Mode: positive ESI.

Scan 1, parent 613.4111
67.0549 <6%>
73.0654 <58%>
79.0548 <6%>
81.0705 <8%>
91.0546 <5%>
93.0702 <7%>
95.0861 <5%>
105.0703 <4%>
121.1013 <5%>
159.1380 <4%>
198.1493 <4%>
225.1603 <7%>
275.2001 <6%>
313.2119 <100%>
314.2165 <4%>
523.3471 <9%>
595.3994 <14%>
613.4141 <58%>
Low-mass fragments fit 93.0702 C7H9+, 81.0705 C6H9+, 79.0548 C6H7+, 73.0654 C4H9O+, 67.0549 C5H7+. No formula scored well. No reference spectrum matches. Retention 12.6 min.

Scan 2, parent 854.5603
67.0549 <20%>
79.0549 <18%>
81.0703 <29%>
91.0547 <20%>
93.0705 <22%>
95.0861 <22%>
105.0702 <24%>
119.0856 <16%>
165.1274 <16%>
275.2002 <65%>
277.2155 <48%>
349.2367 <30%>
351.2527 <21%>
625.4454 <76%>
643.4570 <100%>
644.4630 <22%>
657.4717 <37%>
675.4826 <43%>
Low-mass fragments fit 105.0702 C8H9+, 95.0861 C7H11+, 93.0705 C7H9+, 91.0547 C7H7+, 81.0703 C6H9+. No formula scored well. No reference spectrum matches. Retention 12.7 min.

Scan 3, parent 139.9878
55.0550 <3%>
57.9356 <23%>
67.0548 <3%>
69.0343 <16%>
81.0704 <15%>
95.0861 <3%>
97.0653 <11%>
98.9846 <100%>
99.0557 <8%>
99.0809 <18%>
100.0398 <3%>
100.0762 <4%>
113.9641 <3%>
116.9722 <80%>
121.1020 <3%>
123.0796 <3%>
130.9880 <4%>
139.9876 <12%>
No formula scored well. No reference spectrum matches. Retention 12.6 min.

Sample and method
Run details: run type: pooled QC
Data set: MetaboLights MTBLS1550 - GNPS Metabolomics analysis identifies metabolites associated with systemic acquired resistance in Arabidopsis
